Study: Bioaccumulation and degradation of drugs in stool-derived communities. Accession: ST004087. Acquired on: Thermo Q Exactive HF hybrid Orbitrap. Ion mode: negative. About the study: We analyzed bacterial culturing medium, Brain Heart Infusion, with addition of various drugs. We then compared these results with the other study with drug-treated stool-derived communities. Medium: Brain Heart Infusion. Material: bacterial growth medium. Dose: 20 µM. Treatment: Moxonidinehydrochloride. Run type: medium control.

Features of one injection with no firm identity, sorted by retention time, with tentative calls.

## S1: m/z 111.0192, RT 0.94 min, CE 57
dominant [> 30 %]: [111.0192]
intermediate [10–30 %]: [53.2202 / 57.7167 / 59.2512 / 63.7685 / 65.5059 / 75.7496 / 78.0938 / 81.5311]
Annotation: Best ion formula, uncertain: C4H3N2O2-. A better scan would help confirm this.

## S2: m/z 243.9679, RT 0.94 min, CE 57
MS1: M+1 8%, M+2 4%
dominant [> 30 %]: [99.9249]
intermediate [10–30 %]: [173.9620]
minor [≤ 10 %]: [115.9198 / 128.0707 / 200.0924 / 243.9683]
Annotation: Likely inorganic or metal-containing ion. Estimated probability 0.80.

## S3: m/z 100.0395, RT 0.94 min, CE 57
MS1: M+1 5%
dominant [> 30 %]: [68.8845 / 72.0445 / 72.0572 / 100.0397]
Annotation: Composition C4H6NO2-; not identified further. May be an in-source fragment.

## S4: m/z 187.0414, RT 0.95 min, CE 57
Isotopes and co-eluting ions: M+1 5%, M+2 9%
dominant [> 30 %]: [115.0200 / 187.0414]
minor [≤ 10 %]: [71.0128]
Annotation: Tentative formulas, best first: C5H9F2O5- 0.85. If right, neutral C5H10F2O5, [M-H]-. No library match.

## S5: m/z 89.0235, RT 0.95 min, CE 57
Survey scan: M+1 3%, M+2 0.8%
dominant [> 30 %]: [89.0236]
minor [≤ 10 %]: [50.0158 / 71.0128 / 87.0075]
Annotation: Best ion formula, uncertain: C3H5O3-.

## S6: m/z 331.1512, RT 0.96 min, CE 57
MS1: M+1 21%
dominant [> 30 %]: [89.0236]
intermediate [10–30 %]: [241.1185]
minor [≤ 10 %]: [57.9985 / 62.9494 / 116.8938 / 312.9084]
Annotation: Tentative formulas, best first: C14H23N2O7- 0.27. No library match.

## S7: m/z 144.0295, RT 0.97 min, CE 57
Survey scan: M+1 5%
dominant [> 30 %]: [72.0445 [C3H6NO- loss of C2O3] / 100.0396 [C4H6NO2- loss of CO2]]
intermediate [10–30 %]: [74.0238 [C2H4NO2- loss of C3H2O2] / 80.0072 / 84.0324 / 100.0758 / 106.9223]
Annotation: Ion C5H6NO4-, likely [M-H]- of C5H7NO4; structure open. Estimated probability 0.84.
Candidates for C5H7NO4 [M-H]-, with the chance of each: 2-(2-oxopropanoylamino)acetic acid, CC(=O)C(=O)NCC(=O)O, p=0.18; 2-(oxaldehydoylamino)propanoic acid, CC(NC(=O)C=O)C(=O)O, p=0.04; something else, p=0.78

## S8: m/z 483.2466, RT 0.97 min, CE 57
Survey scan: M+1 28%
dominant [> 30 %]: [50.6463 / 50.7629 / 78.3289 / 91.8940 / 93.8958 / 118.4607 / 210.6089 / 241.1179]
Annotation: Best ion formula, uncertain: C22H35N4O8-. This ion alone may not settle the call. Much of the strong signal is not assigned to this ion.

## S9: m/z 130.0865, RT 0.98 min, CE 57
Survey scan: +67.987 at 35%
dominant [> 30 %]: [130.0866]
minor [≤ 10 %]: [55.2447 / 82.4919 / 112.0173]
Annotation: Composition C6H12NO2-; not identified further. A better scan would help confirm this.

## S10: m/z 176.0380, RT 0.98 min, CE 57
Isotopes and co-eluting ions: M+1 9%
dominant [> 30 %]: [98.0238 [C4H4NO2- loss of C2H6OS] / 128.0346 [C5H6NO3- loss of CH4S] / 176.0380 [C6H10NO3S- precursor]]
intermediate [10–30 %]: [84.0444 [C4H6NO- loss of C2H4O2S]]
minor [≤ 10 %]: [143.8683 / 167.8157]
Annotation: Likely N-formyl-l-methionine, CSCCC(NC=O)C(=O)O (C6H11NO3S, [M-H]-). Class: Carboxylic acids and derivatives. Estimated probability 0.74.
Candidates for C6H11NO3S [M-H]-, with the chance of each: N-formyl-l-methionine, CSCCC(NC=O)C(=O)O, p=0.74; something else, p=0.26

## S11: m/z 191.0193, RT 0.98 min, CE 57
dominant [> 30 %]: [87.0080 [C3H3O3-] / 111.0079 [C5H3O3- loss of CH4O4] / 117.0356]
intermediate [10–30 %]: [85.0286 [C4H5O2-] / 102.9480 / 191.0193 [C6H7O7- precursor]]
minor [≤ 10 %]: [57.0336 [C3H5O-] / 71.0128 [C3H3O2-] / 89.0235 [C3H5O3-] / 101.0405 / 115.9199 / 129.0188 [C5H5O4- loss of CH2O3] / 146.9377 / 170.9871 / 173.0093 [C6H5O6- loss of H2O]]
Annotation: Likely Citric acid, O=C(O)CC(O)(CC(=O)O)C(=O)O (C6H8O7, [M-H]-). Class: Carboxylic acids and derivatives. Estimated probability 0.75. The spectrum may be mixed.
Candidates for C6H8O7 [M-H]-, with the chance of each: Citric acid, O=C(O)CC(O)(CC(=O)O)C(=O)O, p=0.75; 2-(dioxiran-3-ylmethyl)-2-hydroxybutanedioic acid, O=C(O)CC(O)(CC1OO1)C(=O)O, p=0.05; something else, p=0.20

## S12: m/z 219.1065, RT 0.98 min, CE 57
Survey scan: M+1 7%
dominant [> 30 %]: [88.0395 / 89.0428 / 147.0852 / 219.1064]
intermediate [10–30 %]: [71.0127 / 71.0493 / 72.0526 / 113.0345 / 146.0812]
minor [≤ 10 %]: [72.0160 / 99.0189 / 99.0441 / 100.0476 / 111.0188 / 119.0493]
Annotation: Likely pantothenic acid, CC(C)(CO)C(O)C(=O)NCCC(=O)O (C9H17NO5, [M-H]-). What was isolated is the M+1 isotope of that ion. Estimated probability 0.90.

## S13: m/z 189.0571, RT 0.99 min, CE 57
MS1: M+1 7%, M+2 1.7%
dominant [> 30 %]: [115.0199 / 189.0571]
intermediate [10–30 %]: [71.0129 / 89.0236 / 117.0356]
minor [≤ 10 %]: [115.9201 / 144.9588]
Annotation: No formula scored well. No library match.

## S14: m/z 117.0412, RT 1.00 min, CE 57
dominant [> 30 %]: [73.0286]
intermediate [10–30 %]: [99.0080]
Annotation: Likely multiply charged ion. This ion alone may not settle the call. Estimated probability 0.90. The spectrum may be mixed.

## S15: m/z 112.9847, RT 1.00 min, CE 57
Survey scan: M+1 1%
dominant [> 30 %]: [68.9948 [CF3- loss of CO2]]
minor [≤ 10 %]: [112.9848 [C2F3O2- precursor]]
Annotation: Likely Trifluoroacetic acid, O=C(O)C(F)(F)F (C2HF3O2, [M-H]-). A better scan would help confirm this. Estimated probability 0.77.
Candidates for C2HF3O2 [M-H]-, with the chance of each: Trifluoroacetic acid, O=C(O)C(F)(F)F, p=0.77; something else, p=0.23

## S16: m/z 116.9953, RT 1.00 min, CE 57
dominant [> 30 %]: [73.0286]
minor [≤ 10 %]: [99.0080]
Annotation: No formula scored well. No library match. The spectrum may be mixed.
